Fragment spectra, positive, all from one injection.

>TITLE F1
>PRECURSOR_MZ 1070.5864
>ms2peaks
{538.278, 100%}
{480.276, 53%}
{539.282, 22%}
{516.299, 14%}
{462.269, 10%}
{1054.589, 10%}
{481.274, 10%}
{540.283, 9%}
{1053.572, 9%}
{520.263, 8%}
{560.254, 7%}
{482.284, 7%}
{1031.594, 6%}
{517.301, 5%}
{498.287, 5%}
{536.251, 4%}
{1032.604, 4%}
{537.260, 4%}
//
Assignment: The ion is C52H93N3NaO14S2+. This ion alone may not settle the call. Much of the strong signal is not assigned to this ion. Retention 4.3 min.

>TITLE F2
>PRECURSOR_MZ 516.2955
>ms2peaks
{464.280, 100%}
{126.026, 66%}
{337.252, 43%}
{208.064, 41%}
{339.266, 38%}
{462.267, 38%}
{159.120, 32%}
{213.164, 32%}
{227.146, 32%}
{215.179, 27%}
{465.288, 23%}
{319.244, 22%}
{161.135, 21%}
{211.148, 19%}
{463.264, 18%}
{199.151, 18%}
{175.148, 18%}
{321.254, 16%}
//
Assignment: Likely Taurocholic acid, CC(CCC(=O)NCCS(=O)(=O)O)C1CCC2C3C(O)CC4CC(O)CCC4(C)C3CC(O)C12C or a close isomer (C26H45NO7S, [M+H]+). Class: Steroids and steroid derivatives. Retention 5.3 min.
Peak formulas, by exact mass: 462.267: C26H40NO4S+ (loss of 3 H2O) | 319.244: C24H31+ | 213.164: C16H21+ | 211.148: C16H19+ | 208.064: C7H14NO4S+ | 199.151: C12H23S+ | 175.148: C13H19+ | 161.135: C9H21S+ | 159.120: C9H19S+
Chance of each structure for C26H45NO7S [M+H]+: 32% Taurocholic acid, CC(CCC(=O)NCCS(=O)(=O)O)C1CCC2C3C(O)CC4CC(O)CCC4(C)C3CC(O)C12C | 4% CC(CCC(=O)NCCS(=O)(=O)O)C1CCC2C3(O)CCC4CC(O)CCC4(C)C3CC(O)C12C | 3% CC(CCC(=O)NCCS(=O)(=O)O)C1CCC2C3C(O)CC4CC(O)CCC4(C)C3C(O)CC12C | 3% CC(CCC(=O)NCCS(=O)(=O)O)C1CCC2C3CC(O)C4CC(O)CCC4(C)C3CC(O)C12C | 58% other

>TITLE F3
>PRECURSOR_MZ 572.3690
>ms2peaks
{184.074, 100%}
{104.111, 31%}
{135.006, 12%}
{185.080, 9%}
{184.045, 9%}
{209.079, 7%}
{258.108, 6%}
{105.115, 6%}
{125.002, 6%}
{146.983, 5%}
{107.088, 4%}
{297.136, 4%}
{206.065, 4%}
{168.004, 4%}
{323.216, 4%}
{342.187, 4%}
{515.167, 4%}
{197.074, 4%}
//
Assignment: Likely formula C30H54NO7P ([M+H]+, ion C30H55NO7P+). This scan alone may not settle the call. Retention 6.8 min.

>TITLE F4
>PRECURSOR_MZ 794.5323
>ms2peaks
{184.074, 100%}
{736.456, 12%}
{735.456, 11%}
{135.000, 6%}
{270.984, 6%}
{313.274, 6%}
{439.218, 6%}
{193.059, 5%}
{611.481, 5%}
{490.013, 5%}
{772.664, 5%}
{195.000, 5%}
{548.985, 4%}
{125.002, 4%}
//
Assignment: Tentatively the lipid PC 36:6;O (C44H76NO9P, [M+H]+). This scan alone may not settle the call. Retention 7.4 min.
Peak formulas, by exact mass: 736.456: C40H67NO9P+ (loss of C4H10) | 313.274: C19H37O3+

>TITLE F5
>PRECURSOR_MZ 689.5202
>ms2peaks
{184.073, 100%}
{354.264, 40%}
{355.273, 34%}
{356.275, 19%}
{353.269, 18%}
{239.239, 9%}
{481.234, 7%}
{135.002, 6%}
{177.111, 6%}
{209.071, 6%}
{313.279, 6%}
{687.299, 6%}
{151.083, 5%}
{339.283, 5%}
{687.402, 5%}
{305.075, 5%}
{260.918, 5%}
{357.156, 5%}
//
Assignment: Tentatively the lipid SM 32:2;O3 (C37H73N2O7P, [M+H]+). Retention 8.2 min.
Peak formulas, by exact mass: 355.273: C16H40N2O4P+ | 354.264: C20H36NO4+ | 353.269: C21H37O4+ | 239.239: C16H31O+ | 209.071: C13H9N2O+

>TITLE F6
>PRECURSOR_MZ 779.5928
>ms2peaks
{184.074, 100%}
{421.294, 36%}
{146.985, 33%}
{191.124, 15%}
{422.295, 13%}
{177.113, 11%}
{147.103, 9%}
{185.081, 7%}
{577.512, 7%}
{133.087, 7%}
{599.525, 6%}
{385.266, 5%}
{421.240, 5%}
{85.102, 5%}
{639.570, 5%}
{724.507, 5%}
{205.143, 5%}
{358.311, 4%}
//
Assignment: Fragments with one fitting formula: 147.103 C7H15O3+, 85.102 C6H13+. Retention 9.0 min.

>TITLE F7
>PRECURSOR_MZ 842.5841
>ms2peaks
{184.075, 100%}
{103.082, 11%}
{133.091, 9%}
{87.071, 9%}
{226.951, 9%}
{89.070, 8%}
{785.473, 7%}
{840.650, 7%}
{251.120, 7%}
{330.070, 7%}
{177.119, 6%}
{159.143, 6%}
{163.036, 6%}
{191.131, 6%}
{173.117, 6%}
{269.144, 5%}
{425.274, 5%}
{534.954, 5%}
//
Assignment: Tentative composition C46H85NO10P+. Retention 9.2 min.

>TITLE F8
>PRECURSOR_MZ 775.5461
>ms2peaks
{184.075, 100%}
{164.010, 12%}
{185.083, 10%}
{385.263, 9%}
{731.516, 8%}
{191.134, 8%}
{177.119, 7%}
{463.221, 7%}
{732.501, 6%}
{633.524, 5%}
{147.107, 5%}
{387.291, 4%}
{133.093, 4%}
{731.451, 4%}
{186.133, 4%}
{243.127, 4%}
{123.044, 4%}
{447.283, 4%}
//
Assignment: Tentative composition C45H77NO7P+. What was isolated is the M+1 isotope of that ion. Retention 9.6 min.

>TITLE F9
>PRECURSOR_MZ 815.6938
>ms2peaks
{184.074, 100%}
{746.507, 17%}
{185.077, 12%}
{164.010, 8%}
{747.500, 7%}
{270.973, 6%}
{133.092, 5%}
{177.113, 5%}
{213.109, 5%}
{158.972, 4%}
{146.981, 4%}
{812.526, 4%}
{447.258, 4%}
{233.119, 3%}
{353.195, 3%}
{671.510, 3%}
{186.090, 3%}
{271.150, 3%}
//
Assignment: Likely formula C47H95N2O6P ([M+H]+, ion C47H96N2O6P+). Class: Sphingolipids. Retention 10.1 min.

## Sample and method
Organism or sample type: Mus musculus
Mass spectrometer: maXis 4G
Sample metadata: extract: methanol-water (7:3); material: gallbladder; treatment: glycocholic acid gavage
Data set: Bile acids gavage experiment
